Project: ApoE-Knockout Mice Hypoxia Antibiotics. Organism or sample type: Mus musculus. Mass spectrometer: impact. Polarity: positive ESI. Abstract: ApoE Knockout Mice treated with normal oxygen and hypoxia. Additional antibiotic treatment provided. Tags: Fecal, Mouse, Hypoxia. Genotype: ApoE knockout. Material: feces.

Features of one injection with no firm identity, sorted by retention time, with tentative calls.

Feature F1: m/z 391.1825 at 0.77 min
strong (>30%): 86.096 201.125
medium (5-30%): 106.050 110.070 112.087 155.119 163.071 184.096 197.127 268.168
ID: By mass alone: 155.119 C8H15N2O+, 106.050 C3H8NO3+, 86.096 C5H12N+.

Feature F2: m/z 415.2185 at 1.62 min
strong (>30%): 127.088 155.082 [C7H11N2O2+] 284.121
medium (5-30%): 129.104 [C6H13N2O+] 141.064 147.115 187.071 188.071 [C11H10NO2+] 197.129 [C10H17N2O2+] 243.133 [C11H19N2O4+ (loss of C7H12N2O3)]
ID: Ion C18H31N4O7+, likely [M+H]+ of C18H30N4O7; structure open. Likely class: Polypeptides. A better scan would help confirm this. (p = 0.87)

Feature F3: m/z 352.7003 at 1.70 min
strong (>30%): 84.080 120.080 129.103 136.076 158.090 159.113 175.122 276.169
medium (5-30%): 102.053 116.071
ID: By mass alone: 120.080 C8H10N+, 116.071 C5H10NO2+, 84.080 C5H10N+.

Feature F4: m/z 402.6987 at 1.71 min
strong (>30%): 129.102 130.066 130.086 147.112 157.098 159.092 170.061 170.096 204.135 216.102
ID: By mass alone: 170.096 C12H12N+, 159.092 C10H11N2+, 130.066 C9H8N+.

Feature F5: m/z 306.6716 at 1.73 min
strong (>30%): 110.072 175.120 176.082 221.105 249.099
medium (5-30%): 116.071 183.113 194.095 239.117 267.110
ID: Not annotated.

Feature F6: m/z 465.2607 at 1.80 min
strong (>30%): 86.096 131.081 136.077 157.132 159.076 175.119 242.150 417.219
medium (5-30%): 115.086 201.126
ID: By mass alone: 136.077 C8H10NO+, 131.081 C5H11N2O2+, 86.096 C5H12N+.

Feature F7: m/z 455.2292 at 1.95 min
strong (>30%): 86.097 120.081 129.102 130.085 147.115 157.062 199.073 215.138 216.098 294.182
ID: By mass alone: 120.081 C8H10N+, 86.097 C5H12N+.

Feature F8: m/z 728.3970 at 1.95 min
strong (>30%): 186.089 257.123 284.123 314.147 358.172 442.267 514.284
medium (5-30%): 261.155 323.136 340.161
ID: No annotation.

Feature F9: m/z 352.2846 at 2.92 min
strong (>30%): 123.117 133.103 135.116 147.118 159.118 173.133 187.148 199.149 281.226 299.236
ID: Ion C21H38NO3+, likely [M+NH4]+ of C21H34O3; structure open.

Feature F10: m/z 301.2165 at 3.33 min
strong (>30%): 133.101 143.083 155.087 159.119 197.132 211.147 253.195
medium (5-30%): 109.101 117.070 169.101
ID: Tentative composition C20H29O2+. Possibly formed in the source.

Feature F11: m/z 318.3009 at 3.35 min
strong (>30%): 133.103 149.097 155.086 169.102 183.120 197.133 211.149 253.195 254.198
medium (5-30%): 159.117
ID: Composition C18H40NO3+; not identified further. Another ion of the same compound would help confirm this. Much of the strong signal is not assigned to this ion.

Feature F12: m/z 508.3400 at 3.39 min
strong (>30%): 184.074 [C5H15NO4P+]
medium (5-30%): 110.071 124.998 128.110 143.084 184.022 195.002 203.107 [C13H15O2+] 337.276 [C21H37O3+ (loss of C4H14NO4P)] 506.245
ID: Likely the lipid LPC 17:1 (C25H50NO7P, [M+H]+). (p = 0.76)

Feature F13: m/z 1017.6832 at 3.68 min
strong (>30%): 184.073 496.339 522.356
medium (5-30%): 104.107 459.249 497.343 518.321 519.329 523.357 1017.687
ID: By mass alone: 104.107 C5H14NO+.

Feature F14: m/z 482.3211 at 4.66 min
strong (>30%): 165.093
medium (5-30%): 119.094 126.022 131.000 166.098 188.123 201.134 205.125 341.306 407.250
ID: Precursor loses C2H8NO4P to 341.306.

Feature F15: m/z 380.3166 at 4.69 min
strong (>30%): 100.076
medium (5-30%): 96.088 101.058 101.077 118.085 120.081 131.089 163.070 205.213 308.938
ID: Candidate ion formulas, none certain: C23H42NO3+, score 0.24. By mass alone: 120.081 C8H10N+.

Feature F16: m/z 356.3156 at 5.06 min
strong (>30%): 100.076 [C5H10NO+]
medium (5-30%): 88.079 95.085 [C7H11+] 97.097 101.036 101.080 105.070 [C8H9+] 147.001 148.084 178.983
ID: Ion C21H42NO3+, likely [M+H]+ of C21H41NO3; structure open. (p = 0.88)

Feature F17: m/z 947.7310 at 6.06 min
strong (>30%): 485.360 [C29H50NaO4+]
medium (5-30%): 486.361 487.372
weak (<5%): 486.241
ID: Tentative composition C58H100NaO8+. Another ion of the same compound would help confirm this. (p = 0.68)

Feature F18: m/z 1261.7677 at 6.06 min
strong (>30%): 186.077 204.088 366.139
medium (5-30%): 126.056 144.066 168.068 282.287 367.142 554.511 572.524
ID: By mass alone: 144.066 C6H10NO3+, 126.056 C6H8NO2+.
